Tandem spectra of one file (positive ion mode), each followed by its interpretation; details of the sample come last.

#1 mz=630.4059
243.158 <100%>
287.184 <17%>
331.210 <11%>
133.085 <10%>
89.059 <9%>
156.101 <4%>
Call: Likely formula C29H56O13 ([M+NH4]+, ion C29H60NO13+). It comes off at 7.0 min.
Candidates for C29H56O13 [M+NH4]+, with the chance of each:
- O=C(O)CCCCCCCCCC(=O)OCCOCCOCCOCCOCCOCCOCCOCCOCCO (in silico), p=0.09
- O=C(CCCCCCCCCC(=O)OCCOCCOCCOCCOCCO)OCCOCCOCCOCCO (in silico), p=0.03
- something else, p=0.88
Fragment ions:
- m/z 331.210 C17H31O6+
- m/z 287.184 C15H27O5+
- m/z 243.158 C13H23O4+
- m/z 156.101 C8H14NO2+
- m/z 89.059 C4H9O2+

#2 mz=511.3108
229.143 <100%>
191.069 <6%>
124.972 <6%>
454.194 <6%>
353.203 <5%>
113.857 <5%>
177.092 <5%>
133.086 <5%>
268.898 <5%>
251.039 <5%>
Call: Best ion formula, uncertain: C24H47O11+. It comes off at 7.1 min.
Candidates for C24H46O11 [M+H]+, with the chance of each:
- CCCCCCCCCCCCOC1OC(CO)C(OC2OC(CO)C(O)C(O)C2O)C(O)C1O, p=0.34
- C1COCCOCCOCC(C2CCOCCOCCOCCOCCO2)COCCOCCO1, p=0.03
- something else, p=0.63
Fragment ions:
- m/z 251.039 C8H11O9+
- m/z 229.143 C12H21O4+

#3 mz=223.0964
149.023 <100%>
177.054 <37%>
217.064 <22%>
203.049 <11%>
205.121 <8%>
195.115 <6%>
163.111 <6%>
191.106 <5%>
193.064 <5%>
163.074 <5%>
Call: Tentatively Diethyl phthalate, CCOC(=O)c1ccccc1C(=O)OCC (C12H14O4, [M+H]+). It comes off at 7.8 min.
Candidates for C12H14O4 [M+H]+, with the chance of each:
- Diethyl phthalate, CCOC(=O)c1ccccc1C(=O)OCC, p=0.64
- something else, p=0.36
Fragment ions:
- m/z 177.054 C10H9O3+ (loss of C2H6O)
- m/z 163.074 C10H11O2+ (loss of C2H4O2)
- m/z 149.023 C8H5O3+ (loss of C4H10O)

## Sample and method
Source given for the study: environmental samples
MS platform: LTQ Orbitrap Elite
Material: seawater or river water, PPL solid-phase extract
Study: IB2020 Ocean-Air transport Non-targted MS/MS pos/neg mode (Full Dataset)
